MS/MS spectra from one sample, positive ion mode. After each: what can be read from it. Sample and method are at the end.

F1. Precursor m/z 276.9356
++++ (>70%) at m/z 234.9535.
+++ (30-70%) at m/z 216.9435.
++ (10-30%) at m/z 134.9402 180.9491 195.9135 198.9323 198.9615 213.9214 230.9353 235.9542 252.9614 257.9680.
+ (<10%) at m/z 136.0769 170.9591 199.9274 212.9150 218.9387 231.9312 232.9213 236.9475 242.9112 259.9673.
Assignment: Likely inorganic or metal-containing ion. Elutes at 59 s.

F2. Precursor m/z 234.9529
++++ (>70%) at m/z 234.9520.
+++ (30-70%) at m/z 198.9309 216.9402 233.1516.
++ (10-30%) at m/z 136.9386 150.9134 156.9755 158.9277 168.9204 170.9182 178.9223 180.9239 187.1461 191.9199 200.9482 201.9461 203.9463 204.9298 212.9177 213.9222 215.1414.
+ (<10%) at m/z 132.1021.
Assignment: Neutral losses: 2 H2O to 198.9309. Formula: undetermined. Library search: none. Elutes at 64 s.

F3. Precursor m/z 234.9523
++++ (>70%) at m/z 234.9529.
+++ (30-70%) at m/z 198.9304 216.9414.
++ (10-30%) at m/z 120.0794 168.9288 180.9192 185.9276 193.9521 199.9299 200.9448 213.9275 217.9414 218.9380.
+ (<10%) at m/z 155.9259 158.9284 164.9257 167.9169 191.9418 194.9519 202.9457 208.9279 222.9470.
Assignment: Neutral losses: H2O to 216.9414, 2 H2O to 198.9304, 3 H2O to 180.9192. Formula: undetermined. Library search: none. Elutes at 72 s.

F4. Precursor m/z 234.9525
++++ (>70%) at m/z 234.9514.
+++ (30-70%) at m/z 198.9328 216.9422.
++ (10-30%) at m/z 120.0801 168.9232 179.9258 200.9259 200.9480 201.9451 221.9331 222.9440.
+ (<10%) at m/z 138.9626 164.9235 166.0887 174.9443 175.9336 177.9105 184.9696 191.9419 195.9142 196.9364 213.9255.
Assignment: Neutral losses: H2O to 216.9422, 2 H2O to 198.9328. Formula: undetermined. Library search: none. Elutes at 74 s.

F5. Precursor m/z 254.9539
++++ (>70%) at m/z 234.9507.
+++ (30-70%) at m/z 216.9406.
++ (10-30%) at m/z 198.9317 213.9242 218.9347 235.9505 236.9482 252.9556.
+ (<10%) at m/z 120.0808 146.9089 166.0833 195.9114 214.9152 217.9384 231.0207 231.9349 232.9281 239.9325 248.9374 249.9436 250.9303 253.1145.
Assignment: Likely inorganic or metal-containing ion. This scan alone may not settle the call. Elutes at 82 s.

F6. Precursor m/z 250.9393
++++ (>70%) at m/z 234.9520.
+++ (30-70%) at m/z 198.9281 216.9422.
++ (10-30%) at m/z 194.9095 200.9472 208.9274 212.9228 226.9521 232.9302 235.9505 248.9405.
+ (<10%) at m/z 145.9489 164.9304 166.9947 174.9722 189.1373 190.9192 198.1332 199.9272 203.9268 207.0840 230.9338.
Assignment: Likely inorganic or metal-containing ion. This scan alone may not settle the call. Elutes at 97 s.

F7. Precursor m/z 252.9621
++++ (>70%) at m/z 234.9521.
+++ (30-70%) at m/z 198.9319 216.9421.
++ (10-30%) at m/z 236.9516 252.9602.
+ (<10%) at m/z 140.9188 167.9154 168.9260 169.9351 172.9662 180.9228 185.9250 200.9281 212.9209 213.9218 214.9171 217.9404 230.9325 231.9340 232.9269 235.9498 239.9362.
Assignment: Likely inorganic or metal-containing ion. Elutes at 102 s.

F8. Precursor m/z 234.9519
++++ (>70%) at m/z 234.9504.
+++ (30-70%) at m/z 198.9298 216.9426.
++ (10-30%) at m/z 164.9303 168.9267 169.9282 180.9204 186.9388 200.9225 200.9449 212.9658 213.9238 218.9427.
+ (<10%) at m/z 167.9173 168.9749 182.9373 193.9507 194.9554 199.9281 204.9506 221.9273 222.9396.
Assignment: Neutral losses: H2O to 216.9426, 2 H2O to 198.9298, 3 H2O to 180.9204. Formula: undetermined. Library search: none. Elutes at 137 s.

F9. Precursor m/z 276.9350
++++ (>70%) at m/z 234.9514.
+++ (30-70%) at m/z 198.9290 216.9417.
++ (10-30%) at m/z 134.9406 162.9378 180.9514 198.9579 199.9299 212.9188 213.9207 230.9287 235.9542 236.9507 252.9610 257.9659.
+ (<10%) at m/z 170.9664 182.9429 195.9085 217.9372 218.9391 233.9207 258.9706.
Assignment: Likely inorganic or metal-containing ion. Elutes at 164 s.

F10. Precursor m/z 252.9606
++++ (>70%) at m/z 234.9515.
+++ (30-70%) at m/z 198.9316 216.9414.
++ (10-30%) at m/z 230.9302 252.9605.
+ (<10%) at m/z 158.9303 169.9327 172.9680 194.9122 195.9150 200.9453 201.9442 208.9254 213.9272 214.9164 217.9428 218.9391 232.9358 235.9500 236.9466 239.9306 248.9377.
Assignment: Likely inorganic or metal-containing ion. Elutes at 165 s.

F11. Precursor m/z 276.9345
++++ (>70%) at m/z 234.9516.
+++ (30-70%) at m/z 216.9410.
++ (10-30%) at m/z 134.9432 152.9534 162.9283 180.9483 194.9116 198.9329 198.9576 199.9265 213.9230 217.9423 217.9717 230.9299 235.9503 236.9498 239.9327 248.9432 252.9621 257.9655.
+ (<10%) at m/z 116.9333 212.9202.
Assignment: Likely inorganic or metal-containing ion. Elutes at 171 s.

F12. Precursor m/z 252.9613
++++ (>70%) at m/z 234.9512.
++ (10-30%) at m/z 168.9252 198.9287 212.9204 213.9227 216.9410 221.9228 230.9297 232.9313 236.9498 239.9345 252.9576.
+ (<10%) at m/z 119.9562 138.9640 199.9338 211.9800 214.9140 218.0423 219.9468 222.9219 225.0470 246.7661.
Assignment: Neutral losses: H2O to 234.9512, 2 H2O to 216.9410, 3 H2O to 198.9287. Formula: undetermined. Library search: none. Elutes at 196 s.

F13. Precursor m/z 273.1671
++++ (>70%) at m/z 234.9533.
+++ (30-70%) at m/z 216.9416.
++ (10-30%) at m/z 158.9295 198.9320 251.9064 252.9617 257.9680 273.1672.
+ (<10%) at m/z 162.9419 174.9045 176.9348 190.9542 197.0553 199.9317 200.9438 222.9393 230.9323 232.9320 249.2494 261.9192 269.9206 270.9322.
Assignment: Likely inorganic or metal-containing ion. Elutes at 216 s.

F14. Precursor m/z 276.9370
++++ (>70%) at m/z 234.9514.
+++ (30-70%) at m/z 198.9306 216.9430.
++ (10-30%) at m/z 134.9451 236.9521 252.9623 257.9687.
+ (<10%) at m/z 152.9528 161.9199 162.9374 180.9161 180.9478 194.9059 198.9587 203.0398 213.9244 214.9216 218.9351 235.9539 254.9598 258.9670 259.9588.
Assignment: Likely inorganic or metal-containing ion. Elutes at 231 s.

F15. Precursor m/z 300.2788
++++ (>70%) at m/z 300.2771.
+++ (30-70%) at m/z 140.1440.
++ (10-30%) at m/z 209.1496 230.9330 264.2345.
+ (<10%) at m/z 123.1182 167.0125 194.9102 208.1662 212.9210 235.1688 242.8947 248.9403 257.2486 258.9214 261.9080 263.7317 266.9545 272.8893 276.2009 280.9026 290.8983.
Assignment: Formula: undetermined. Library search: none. Elutes at 239 s.

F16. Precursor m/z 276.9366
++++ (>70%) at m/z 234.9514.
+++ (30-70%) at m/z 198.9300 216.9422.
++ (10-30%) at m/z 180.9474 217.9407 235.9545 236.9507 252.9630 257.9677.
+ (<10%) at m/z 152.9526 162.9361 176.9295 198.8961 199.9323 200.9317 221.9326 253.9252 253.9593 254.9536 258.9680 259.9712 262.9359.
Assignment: Likely inorganic or metal-containing ion. Elutes at 245 s.

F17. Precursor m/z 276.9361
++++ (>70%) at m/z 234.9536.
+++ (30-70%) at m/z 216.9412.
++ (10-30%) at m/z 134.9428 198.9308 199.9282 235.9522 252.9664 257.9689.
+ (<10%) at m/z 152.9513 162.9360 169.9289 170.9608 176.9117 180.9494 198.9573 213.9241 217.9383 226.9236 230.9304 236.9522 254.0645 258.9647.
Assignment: Likely inorganic or metal-containing ion. Elutes at 247 s.

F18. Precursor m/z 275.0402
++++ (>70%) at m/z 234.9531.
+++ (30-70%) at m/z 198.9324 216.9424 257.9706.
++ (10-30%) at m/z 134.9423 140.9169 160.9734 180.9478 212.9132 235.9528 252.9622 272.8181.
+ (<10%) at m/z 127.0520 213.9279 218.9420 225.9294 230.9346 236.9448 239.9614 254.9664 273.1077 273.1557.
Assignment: Likely inorganic or metal-containing ion. Elutes at 282 s.

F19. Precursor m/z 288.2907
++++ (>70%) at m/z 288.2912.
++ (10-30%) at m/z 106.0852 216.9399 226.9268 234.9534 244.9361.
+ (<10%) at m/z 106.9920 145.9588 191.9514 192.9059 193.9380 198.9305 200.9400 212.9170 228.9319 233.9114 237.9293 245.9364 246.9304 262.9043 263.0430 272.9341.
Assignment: Tentative composition C17H38NO2+. This scan alone may not settle the call. Elutes at 302 s.

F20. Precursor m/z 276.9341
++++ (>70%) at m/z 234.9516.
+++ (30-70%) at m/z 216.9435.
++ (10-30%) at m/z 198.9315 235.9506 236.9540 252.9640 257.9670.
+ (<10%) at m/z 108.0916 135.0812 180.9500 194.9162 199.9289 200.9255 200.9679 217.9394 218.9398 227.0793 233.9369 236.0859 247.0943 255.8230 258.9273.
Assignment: Likely inorganic or metal-containing ion. Elutes at 335 s.

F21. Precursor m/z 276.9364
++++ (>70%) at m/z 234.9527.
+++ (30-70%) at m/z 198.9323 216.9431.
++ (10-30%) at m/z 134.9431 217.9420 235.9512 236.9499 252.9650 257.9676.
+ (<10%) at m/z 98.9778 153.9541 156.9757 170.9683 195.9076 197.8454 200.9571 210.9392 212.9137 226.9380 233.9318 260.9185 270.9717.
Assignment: Likely inorganic or metal-containing ion. Elutes at 369 s.

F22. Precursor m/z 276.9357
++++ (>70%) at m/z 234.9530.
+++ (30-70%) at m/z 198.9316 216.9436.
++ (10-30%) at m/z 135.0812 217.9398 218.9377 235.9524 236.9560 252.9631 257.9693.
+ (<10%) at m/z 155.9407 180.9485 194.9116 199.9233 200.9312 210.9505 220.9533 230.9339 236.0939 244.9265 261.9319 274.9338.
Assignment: Likely inorganic or metal-containing ion. Elutes at 370 s.

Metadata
Instrument: maXis
Study design: Subgingival and supragingival biofilms from adults with chronic periodontitis were sampled before and after a sodium hypochlorite or water rinse. Metabolite profiles were measured by LC-MS/MS and related to pocket depth and treatment over three visits.
Method: C18 reversed-phase UPLC, maXis Q-TOF, positive ESI
Clinical group: chronic periodontitis
Time: day 14 (visit 2)
Dataset: Periodontitis
